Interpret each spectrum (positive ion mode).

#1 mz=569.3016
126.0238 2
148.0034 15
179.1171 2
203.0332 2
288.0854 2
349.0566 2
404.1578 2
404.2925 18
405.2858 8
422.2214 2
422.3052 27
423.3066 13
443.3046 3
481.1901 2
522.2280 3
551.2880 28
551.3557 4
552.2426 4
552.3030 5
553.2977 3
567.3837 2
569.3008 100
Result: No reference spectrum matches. Ranked ion formulas (unconfirmed): C25H50N2O8PS+ (score 0.10, explains 79%); C32H45N2O5S+ (score 0.10, explains 76%). Precursor loses H2O to 551.2880. Observed at 251 s.

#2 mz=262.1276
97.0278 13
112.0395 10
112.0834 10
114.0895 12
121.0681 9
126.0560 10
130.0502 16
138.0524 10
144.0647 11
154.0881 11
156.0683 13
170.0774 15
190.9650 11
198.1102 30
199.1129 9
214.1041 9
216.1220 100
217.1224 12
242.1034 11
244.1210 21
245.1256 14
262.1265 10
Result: Best ion formula, uncertain: C11H20NO6+. Likely class: Carboxylic acids and derivatives. Estimated probability 0.80. Observed at 19 s.
Annotated peaks: 262.1265 = C11H20NO6+ (precursor); 216.1220 = C10H18NO4+ (CH2O2 lost); 198.1102 = C10H16NO3+ (CH2O2 + H2O lost); 144.0647 = C6H10NO3+; 130.0502 = C5H8NO3+; 126.0560 = C6H8NO2+; 112.0395 = C5H6NO2+; 97.0278 = C5H5O2+

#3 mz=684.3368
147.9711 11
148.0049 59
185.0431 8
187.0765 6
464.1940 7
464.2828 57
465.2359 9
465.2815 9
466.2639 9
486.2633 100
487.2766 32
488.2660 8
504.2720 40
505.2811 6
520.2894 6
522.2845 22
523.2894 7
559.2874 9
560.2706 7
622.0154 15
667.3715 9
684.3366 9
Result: Ion C32H55NNaO11S+, likely [M+Na]+ of C32H55NO11S; structure open. Estimated probability 0.76. Observed at 256 s.
Ranked candidates for C32H55NO11S [M+Na]+: 0.12 CC(CCC(=O)NCCS(=O)(=O)O)C1CCC2C3CCC4CC(OC5OC(CO)C(O)C(O)C5O)CCC4(C)C3CC(O)C12C (in silico); 0.06 CC(CCC(=O)NCCS(=O)(=O)O)C1CCC2C3C(O)CC4CC(OC5OC(CO)C(O)C(O)C5O)CCC4(C)C3CCC12C (in silico); 0.82 something else
Annotated peaks: 684.3366 = C32H55NNaO11S+ (precursor); 560.2706 = C30H42NO7S+; 522.2845 = C26H45NNaO6S+; 147.9711 = C3H2NO4S+

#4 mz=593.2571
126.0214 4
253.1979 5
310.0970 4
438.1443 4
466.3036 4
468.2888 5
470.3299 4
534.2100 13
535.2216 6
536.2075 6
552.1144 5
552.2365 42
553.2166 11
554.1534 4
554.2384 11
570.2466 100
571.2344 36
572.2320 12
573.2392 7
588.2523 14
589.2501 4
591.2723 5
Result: Best ion formula, uncertain: C29H46KO8S+. This ion alone may not settle the call. Some main peaks are unassigned, so the spectrum may be mixed. Observed at 253 s.

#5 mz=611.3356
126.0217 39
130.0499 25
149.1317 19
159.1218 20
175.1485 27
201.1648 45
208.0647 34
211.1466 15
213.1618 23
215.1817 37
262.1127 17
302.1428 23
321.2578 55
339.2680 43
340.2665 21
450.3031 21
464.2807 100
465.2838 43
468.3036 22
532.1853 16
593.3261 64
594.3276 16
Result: Ion formula C32H51O11+; adduct and structure open. This ion alone may not settle the call. Observed at 294 s.

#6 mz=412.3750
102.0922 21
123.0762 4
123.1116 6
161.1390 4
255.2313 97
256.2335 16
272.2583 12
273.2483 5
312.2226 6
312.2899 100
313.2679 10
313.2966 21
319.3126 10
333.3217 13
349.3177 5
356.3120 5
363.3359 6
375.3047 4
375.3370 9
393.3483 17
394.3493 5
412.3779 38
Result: Ion C25H50NO3+, likely [M+H]+ of C25H49NO3; structure open. Likely class: Fatty Acyls. This scan alone may not settle the call. Estimated probability 0.81. Observed at 345 s.
Ranked candidates for C25H49NO3 [M+H]+: 0.15 CCCCCCCCCCCCCC(=O)OCCN1C(C)(C)CC(O)CC1(C)C (in silico); 0.85 something else
Annotated peaks: 412.3779 = C25H50NO3+ (precursor); 356.3120 = C21H42NO3+ (C4H8 lost); 312.2899 = C19H38NO2+; 272.2583 = C16H34NO2+; 255.2313 = C16H31O2+; 102.0922 = C5H12NO+

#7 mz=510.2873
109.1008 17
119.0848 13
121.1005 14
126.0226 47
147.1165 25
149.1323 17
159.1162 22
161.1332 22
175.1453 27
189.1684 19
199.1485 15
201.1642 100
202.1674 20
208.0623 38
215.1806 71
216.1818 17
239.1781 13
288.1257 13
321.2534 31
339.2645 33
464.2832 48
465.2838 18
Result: Best ion formula, uncertain: C27H44NO6S+. Estimated probability 0.58. Observed at 316 s.
Ranked candidates for C27H45NO7S [M+H-H2O]+: 0.14 CC(CCC(=O)NCCS(=O)(=O)O)C1CCC2C3C(O)CC4CC(OC=O)CCC4(C)C3CCC12C (in silico); 0.86 something else
Annotated peaks: 464.2832 = C26H42NO4S+ (CH2O2 lost); 339.2645 = C24H35O+; 288.1257 = C13H22NO4S+; 239.1781 = C18H23+; 208.0623 = C7H14NO4S+; 201.1642 = C15H21+; 199.1485 = C15H19+; 189.1684 = C11H25S+; 161.1332 = C12H17+; 159.1162 = C12H15+; 149.1323 = C11H17+; 147.1165 = C11H15+; 126.0226 = C2H8NO3S+; 121.1005 = C9H13+; 119.0848 = C9H11+; 109.1008 = C8H13+

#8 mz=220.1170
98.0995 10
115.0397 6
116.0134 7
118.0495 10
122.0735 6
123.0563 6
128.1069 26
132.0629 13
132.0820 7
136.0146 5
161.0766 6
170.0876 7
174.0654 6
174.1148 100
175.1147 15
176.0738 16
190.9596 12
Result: Ion C9H18NO5+, likely [M+H]+ of C9H17NO5; structure open. Observed at 26 s.

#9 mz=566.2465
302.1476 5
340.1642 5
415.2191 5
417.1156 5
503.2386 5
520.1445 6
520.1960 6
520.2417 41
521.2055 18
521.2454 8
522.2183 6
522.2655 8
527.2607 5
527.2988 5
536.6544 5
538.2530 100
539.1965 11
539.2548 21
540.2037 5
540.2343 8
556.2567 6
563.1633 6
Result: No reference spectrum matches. No formula scored well. Precursor loses CO to 538.2530, CH2O2 to 520.2417. Observed at 316 s.

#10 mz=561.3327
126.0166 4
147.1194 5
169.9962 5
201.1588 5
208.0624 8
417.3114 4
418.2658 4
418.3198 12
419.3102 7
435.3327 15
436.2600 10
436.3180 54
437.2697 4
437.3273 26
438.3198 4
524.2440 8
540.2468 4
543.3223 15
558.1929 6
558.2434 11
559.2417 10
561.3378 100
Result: Best ion formula, uncertain: C28H50NO8S+. The selected precursor is its M+1 isotope peak. Estimated probability 0.70. Observed at 261 s.

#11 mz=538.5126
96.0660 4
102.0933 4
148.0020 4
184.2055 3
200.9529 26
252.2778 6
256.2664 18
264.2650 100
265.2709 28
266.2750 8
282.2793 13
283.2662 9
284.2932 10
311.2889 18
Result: Ion formula C34H68NO3+; adduct and structure open. This scan alone may not settle the call. Some main peaks are unassigned, so the spectrum may be mixed. Observed at 487 s.

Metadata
Source given for the study: animalia
Acquired on: maXis
Preparation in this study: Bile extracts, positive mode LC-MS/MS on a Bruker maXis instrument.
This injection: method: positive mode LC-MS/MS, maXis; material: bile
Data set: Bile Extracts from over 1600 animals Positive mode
